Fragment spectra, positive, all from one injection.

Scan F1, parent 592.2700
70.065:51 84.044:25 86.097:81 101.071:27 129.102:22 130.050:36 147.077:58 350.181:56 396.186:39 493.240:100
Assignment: Low-mass fragments fit 147.077 C5H11N2O3+, 130.050 C5H8NO3+, 101.071 C4H9N2O+, 86.097 C5H12N+, 84.044 C4H6NO+, 70.065 C4H8N+. Ranked ion formulas (unconfirmed): C25H42N3O13+ (score 0.10, explains 97%). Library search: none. Retention time: 127 s.

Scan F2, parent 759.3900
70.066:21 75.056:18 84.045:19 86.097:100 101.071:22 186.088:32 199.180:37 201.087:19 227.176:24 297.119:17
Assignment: Low-mass fragments fit 101.071 C4H9N2O+, 86.097 C5H12N+, 84.045 C4H6NO+, 75.056 C2H7N2O+, 70.066 C4H8N+. No formula scored well. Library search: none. Retention time: 135 s.

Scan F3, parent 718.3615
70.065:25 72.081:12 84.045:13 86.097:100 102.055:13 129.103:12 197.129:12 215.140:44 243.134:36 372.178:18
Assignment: Tentative composition C30H52N7O13+. Confidence 0.65. Retention time: 142 s.
Peak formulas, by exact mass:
70.065 = C4H8N+
72.081 = C4H10N+
84.045 = C4H6NO+
86.097 = C5H12N+
102.055 = C4H8NO2+
197.129 = C10H17N2O2+
215.140 = C10H19N2O3+
243.134 = C11H19N2O4+

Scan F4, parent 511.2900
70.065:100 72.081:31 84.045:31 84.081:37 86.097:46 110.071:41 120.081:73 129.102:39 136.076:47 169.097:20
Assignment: Low-mass fragments fit 169.097 C8H13N2O2+, 136.076 C8H10NO+, 120.081 C8H10N+, 110.071 C5H8N3+, 86.097 C5H12N+, 84.081 C5H10N+, 84.045 C4H6NO+, 72.081 C4H10N+, 70.065 C4H8N+. No formula scored well. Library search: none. Retention time: 126 s.

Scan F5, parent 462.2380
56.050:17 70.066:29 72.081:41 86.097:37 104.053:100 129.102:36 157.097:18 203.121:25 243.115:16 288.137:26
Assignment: Tentative composition C19H36N5O6S+. Confidence 0.53. Retention time: 131 s.
Peak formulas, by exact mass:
56.050 = C3H6N+
70.066 = C4H8N+
72.081 = C4H10N+
86.097 = C5H12N+
104.053 = C4H10NS+
157.097 = C7H13N2O2+
203.121 = C9H19N2OS+
243.115 = C9H17N5OS+•
288.137 = C12H22N3O3S+ (loss of C7H14N2O3)

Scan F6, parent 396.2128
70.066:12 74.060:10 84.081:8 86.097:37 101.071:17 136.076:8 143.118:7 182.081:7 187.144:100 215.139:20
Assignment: C19H30N3O6+; most likely C19H29N3O6 as [M+H]+. No structure assigned. Likely class: Polypeptides. Confidence 1.00. Retention time: 130 s.
Peak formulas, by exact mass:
70.066 = C4H8N+
74.060 = C3H8NO+
84.081 = C5H10N+
86.097 = C5H12N+
101.071 = C4H9N2O+
136.076 = C8H10NO+
143.118 = C7H15N2O+
182.081 = C9H12NO3+
187.144 = C9H19N2O2+
215.139 = C10H19N2O3+ (loss of C9H11NO3)
Structure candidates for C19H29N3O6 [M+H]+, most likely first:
Thr-Leu-Tyr, CC(C)CC(NC(=O)C(N)C(C)O)C(=O)NC(Cc1ccc(O)cc1)C(=O)O, p=0.27
Thr-Ile-Tyr, CCC(C)C(NC(=O)C(N)C(C)O)C(=O)NC(Cc1ccc(O)cc1)C(=O)O, p=0.11
none of these, p=0.62

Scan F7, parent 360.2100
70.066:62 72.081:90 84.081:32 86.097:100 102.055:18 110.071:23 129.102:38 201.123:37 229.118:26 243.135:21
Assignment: Low-mass fragments fit 110.071 C5H8N3+, 102.055 C4H8NO2+, 86.097 C5H12N+, 84.081 C5H10N+, 72.081 C4H10N+, 70.066 C4H8N+. Ranked ion formulas (unconfirmed): C20H30N3OS+ (score 0.11, explains 59%). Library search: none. Retention time: 144 s.

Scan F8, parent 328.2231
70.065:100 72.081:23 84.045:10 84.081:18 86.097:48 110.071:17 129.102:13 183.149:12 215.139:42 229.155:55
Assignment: Tentatively CCC(C)C(NC(=O)C1CCCN1C(=O)C(N)C(C)C)C(=O)O or a related isomer (C16H29N3O4, [M+H]+). Confidence 0.52. Retention time: 132 s.
Peak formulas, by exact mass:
70.065 = C4H8N+
72.081 = C4H10N+
84.045 = C4H6NO+
84.081 = C5H10N+
86.097 = C5H12N+
110.071 = C5H8N3+
183.149 = C10H19N2O+ (loss of C6H11NO3)
215.139 = C10H19N2O3+ (loss of C6H11NO)
229.155 = C11H21N2O3+ (loss of C5H9NO)
Structure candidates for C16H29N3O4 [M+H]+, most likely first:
CCC(C)C(NC(=O)C1CCCN1C(=O)C(N)C(C)C)C(=O)O, p=0.32
Diprotin B, CC(C)CC(NC(=O)C1CCCN1C(=O)C(N)C(C)C)C(=O)O, p=0.21
Ile-Pro-Val, CCC(C)C(N)C(=O)N1CCCC1C(=O)NC(C(=O)O)C(C)C, p=0.04
none of these, p=0.43

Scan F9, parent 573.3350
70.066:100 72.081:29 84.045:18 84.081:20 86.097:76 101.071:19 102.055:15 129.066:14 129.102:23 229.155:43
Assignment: Tentative composition C24H45N8O8+. Another ion of the same compound would help confirm this. Confidence 0.72. Retention time: 132 s.
Peak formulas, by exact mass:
70.066 = C4H8N+
72.081 = C4H10N+
84.045 = C4H6NO+
84.081 = C5H10N+
86.097 = C5H12N+
101.071 = C4H9N2O+
102.055 = C4H8NO2+
129.066 = C5H9N2O2+
229.155 = C11H21N2O3+

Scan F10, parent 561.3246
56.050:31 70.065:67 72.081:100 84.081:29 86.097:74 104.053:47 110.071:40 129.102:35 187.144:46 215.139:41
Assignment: Low-mass fragments fit 110.071 C5H8N3+, 86.097 C5H12N+, 84.081 C5H10N+, 72.081 C4H10N+, 70.065 C4H8N+, 56.050 C3H6N+. Ranked ion formulas (unconfirmed): C24H45N6O9+ (score 0.41, explains 94%). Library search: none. Retention time: 132 s.

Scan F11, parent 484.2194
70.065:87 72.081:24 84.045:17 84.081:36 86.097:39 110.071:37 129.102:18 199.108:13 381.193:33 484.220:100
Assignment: Low-mass fragments fit 110.071 C5H8N3+, 86.097 C5H12N+, 84.081 C5H10N+, 84.045 C4H6NO+, 72.081 C4H10N+, 70.065 C4H8N+. No formula scored well. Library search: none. Retention time: 131 s.

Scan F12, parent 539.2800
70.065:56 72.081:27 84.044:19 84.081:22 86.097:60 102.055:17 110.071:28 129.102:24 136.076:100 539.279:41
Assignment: Tentative composition C24H39N6O8+. Another ion of the same compound would help confirm this. Confidence 0.66. Retention time: 140 s.
Peak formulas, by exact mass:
70.065 = C4H8N+
72.081 = C4H10N+
84.044 = C4H6NO+
84.081 = C5H10N+
86.097 = C5H12N+
102.055 = C4H8NO2+
110.071 = C5H8N3+
136.076 = C8H10NO+
539.279 = C24H39N6O8+ (precursor)

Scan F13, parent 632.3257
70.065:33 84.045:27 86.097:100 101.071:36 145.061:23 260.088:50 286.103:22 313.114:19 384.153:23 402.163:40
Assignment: C26H46N7O11+; most likely C26H45N7O11 as [M+H]+. No structure assigned. Confidence 0.75. Retention time: 142 s.
Peak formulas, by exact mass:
70.065 = C4H8N+
84.045 = C4H6NO+
86.097 = C5H12N+
101.071 = C4H9N2O+
145.061 = C5H9N2O3+
260.088 = C9H14N3O6+
286.103 = C11H16N3O6+
384.153 = C15H22N5O7+
402.163 = C15H24N5O8+

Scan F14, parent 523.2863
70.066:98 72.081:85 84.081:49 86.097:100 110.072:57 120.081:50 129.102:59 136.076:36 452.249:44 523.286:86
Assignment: Tentative composition C22H40N6NaO7+. Another ion of the same compound would help confirm this. Confidence 0.71. Retention time: 137 s.
Peak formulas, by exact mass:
70.066 = C4H8N+
72.081 = C4H10N+
84.081 = C5H10N+
86.097 = C5H12N+
110.072 = C5H8N3+
120.081 = C8H10N+
136.076 = C8H10NO+
523.286 = C22H40N6NaO7+ (precursor)

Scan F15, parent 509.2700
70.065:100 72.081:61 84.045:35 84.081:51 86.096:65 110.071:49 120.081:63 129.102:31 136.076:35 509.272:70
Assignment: C21H38N6NaO7+; most likely C21H38N6O7 as [M+Na]+. No structure assigned. Another ion of the same compound would help confirm this. Confidence 0.73. Retention time: 127 s.
Peak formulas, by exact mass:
70.065 = C4H8N+
72.081 = C4H10N+
84.045 = C4H6NO+
84.081 = C5H10N+
86.096 = C5H12N+
110.071 = C5H8N3+
120.081 = C8H10N+
136.076 = C8H10NO+
509.272 = C21H38N6NaO7+ (precursor)

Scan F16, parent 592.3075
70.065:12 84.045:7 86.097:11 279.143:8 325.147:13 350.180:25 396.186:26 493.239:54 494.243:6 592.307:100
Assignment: Tentative composition C25H43N7NaO8+. Confidence 0.59. Retention time: 128 s.
Peak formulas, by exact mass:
70.065 = C4H8N+
84.045 = C4H6NO+
86.097 = C5H12N+
493.239 = C20H34N6NaO7+ (loss of C5H9NO)
592.307 = C25H43N7NaO8+ (precursor)

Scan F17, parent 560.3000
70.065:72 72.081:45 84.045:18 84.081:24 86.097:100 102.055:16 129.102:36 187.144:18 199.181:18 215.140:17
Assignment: Low-mass fragments fit 102.055 C4H8NO2+, 86.097 C5H12N+, 84.081 C5H10N+, 84.045 C4H6NO+, 72.081 C4H10N+, 70.065 C4H8N+. Ranked ion formulas (unconfirmed): C26H46N3O8S+ (score 0.27, explains 94%). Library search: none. Retention time: 128 s.

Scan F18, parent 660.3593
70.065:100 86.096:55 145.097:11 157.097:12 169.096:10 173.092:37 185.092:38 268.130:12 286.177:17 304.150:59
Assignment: Tentative composition C28H50N7O11+. Confidence 0.53. Retention time: 126 s.
Peak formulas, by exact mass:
70.065 = C4H8N+
86.096 = C5H12N+
145.097 = C6H13N2O2+
157.097 = C7H13N2O2+
169.096 = C8H13N2O2+
173.092 = C7H13N2O3+
185.092 = C8H13N2O3+
304.150 = C12H22N3O6+

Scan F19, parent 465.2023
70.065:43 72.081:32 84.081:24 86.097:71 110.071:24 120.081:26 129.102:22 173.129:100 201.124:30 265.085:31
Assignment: Low-mass fragments fit 173.129 C8H17N2O2+, 120.081 C8H10N+, 110.071 C5H8N3+, 86.097 C5H12N+, 84.081 C5H10N+, 72.081 C4H10N+, 70.065 C4H8N+. No formula scored well. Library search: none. Retention time: 143 s.

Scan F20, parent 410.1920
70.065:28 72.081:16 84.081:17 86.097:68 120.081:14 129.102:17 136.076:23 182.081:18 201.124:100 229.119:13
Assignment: Tentatively Asp-Ile-Tyr, CCC(C)C(NC(=O)C(N)CC(=O)O)C(=O)NC(Cc1ccc(O)cc1)C(=O)O or a related isomer (C19H27N3O7, [M+H]+). Confidence 0.52. Retention time: 138 s.
Peak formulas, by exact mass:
70.065 = C4H8N+
72.081 = C4H10N+
84.081 = C5H10N+
86.097 = C5H12N+
120.081 = C8H10N+
136.076 = C8H10NO+
182.081 = C9H12NO3+
201.124 = C9H17N2O3+
229.119 = C10H17N2O4+ (loss of C9H11NO3)
Structure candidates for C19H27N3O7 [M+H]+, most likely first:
Asp-Ile-Tyr, CCC(C)C(NC(=O)C(N)CC(=O)O)C(=O)NC(Cc1ccc(O)cc1)C(=O)O, p=0.32
Asp-Leu-Tyr, CC(C)CC(NC(=O)C(N)CC(=O)O)C(=O)NC(Cc1ccc(O)cc1)C(=O)O, p=0.08
none of these, p=0.60

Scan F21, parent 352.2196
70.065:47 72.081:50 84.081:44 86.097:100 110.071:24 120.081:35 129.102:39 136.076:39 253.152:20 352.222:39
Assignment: C16H31N3NaO4+; most likely C16H31N3O4 as [M+Na]+. No structure assigned. Confidence 0.83. Retention time: 145 s.
Peak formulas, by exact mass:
70.065 = C4H8N+
72.081 = C4H10N+
84.081 = C5H10N+
86.097 = C5H12N+
110.071 = C5H8N3+
120.081 = C8H10N+
136.076 = C8H10NO+
253.152 = C11H22N2NaO3+ (loss of C5H9NO)
352.222 = C16H31N3NaO4+ (precursor)

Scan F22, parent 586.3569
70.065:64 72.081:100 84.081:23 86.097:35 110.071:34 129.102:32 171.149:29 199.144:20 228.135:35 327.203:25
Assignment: Tentative composition C26H48N7O8+. Confidence 0.71. Retention time: 134 s.
Peak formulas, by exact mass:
70.065 = C4H8N+
72.081 = C4H10N+
84.081 = C5H10N+
86.097 = C5H12N+
110.071 = C5H8N3+
171.149 = C9H19N2O+
199.144 = C10H19N2O2+
228.135 = C10H18N3O3+

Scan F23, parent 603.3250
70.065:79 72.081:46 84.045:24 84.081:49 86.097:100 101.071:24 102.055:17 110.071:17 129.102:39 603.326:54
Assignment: C26H44N8NaO7+; most likely C26H44N8O7 as [M+Na]+. No structure assigned. Another ion of the same compound would help confirm this. Confidence 0.80. Retention time: 139 s.
Peak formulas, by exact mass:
70.065 = C4H8N+
72.081 = C4H10N+
84.045 = C4H6NO+
84.081 = C5H10N+
86.097 = C5H12N+
101.071 = C4H9N2O+
102.055 = C4H8NO2+
110.071 = C5H8N3+
603.326 = C26H44N8NaO7+ (precursor)

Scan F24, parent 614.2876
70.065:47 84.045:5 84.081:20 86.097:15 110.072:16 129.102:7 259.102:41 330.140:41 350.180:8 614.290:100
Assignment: Low-mass fragments fit 110.072 C5H8N3+, 86.097 C5H12N+, 84.081 C5H10N+, 84.045 C4H6NO+, 70.065 C4H8N+. No formula scored well. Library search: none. Retention time: 129 s.

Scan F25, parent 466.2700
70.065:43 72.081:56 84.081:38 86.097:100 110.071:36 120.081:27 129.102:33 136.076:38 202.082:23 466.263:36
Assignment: Ranked ion formulas (unconfirmed): C27H36N3O4+ (score 0.70, explains 100%). If right, neutral C27H35N3O4, [M+H]+. Assuming C27H36N3O4+: fragments: 202.082 C7H12N3O4+, 136.076 C8H10NO+, 120.081 C8H10N+, 110.071 C5H8N3+, 86.097 C5H12N+, 84.081 C5H10N+, 72.081 C4H10N+, 70.065 C4H8N+. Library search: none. Retention time: 146 s.

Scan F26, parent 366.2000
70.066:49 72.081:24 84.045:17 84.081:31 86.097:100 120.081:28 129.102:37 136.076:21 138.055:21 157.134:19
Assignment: Tentative composition C18H28N3O5+. Confidence 0.56. Retention time: 129 s.
Peak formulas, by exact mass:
70.066 = C4H8N+
72.081 = C4H10N+
84.045 = C4H6NO+
84.081 = C5H10N+
86.097 = C5H12N+
120.081 = C8H10N+
136.076 = C8H10NO+
138.055 = C7H8NO2+
157.134 = C8H17N2O+

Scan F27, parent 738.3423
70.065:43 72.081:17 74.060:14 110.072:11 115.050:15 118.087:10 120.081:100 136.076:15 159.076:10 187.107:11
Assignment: Low-mass fragments fit 159.076 C6H11N2O3+, 136.076 C8H10NO+, 120.081 C8H10N+, 118.087 C5H12NO2+, 115.050 C4H7N2O2+, 110.072 C5H8N3+, 74.060 C3H8NO+, 72.081 C4H10N+, 70.065 C4H8N+. No formula scored well. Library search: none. Retention time: 134 s.

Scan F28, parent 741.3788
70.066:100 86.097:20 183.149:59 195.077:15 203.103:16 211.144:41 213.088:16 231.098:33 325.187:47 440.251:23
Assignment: C32H53N8O12+; most likely C32H52N8O12 as [M+H]+. No structure assigned. Confidence 0.71. Retention time: 145 s.
Peak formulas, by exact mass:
70.066 = C4H8N+
86.097 = C5H12N+
183.149 = C10H19N2O+
195.077 = C9H11N2O3+
211.144 = C11H19N2O2+
231.098 = C9H15N2O5+
Structure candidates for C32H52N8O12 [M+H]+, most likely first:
CC(C)CC(NC(=O)C1CCCN1C(=O)C(C)NC(=O)C(CCC(=O)O)NC(=O)C(N)C(C)O)C(=O)NC(CC(N)=O)C(=O)N1CCCC1C(=O)O (in silico), p=0.12
none of these, p=0.88

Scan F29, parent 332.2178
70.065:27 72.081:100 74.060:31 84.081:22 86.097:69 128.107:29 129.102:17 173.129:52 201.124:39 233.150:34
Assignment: C15H30N3O5+; most likely C15H29N3O5 as [M+H]+. No structure assigned. Likely class: Polypeptides. Confidence 0.97. Retention time: 138 s.
Peak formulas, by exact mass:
70.065 = C4H8N+
72.081 = C4H10N+
74.060 = C3H8NO+
84.081 = C5H10N+
86.097 = C5H12N+
128.107 = C7H14NO+
173.129 = C8H17N2O2+ (loss of C7H13NO3)
201.124 = C9H17N2O3+ (loss of C6H13NO2)
233.150 = C10H21N2O4+ (loss of C5H9NO)
Structure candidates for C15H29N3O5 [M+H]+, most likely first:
Leu-Thr-Val, CC(C)CC(N)C(=O)NC(C(=O)NC(C(=O)O)C(C)C)C(C)O, p=0.07
Val-Thr-Leu, CC(C)CC(NC(=O)C(NC(=O)C(N)C(C)C)C(C)O)C(=O)O, p=0.07
none of these, p=0.86

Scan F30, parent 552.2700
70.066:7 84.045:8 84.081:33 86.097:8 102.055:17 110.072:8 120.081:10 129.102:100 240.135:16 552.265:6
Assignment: Low-mass fragments fit 120.081 C8H10N+, 110.072 C5H8N3+, 102.055 C4H8NO2+, 86.097 C5H12N+, 84.081 C5H10N+, 84.045 C4H6NO+, 70.066 C4H8N+. Ranked ion formulas (unconfirmed): C30H38N3O7+ (score 0.27, explains 97%). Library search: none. Retention time: 130 s.

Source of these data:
Organism: Mus musculus
Mass spectrometer: Q Exactive
Preparation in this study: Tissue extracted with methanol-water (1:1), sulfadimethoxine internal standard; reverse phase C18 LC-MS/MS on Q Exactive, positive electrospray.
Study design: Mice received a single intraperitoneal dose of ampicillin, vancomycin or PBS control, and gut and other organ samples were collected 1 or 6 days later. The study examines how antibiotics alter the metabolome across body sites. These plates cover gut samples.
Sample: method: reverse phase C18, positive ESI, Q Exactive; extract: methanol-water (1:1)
Title: ABX 3D Mouse Plates 1-16
Keywords: 3DMouse
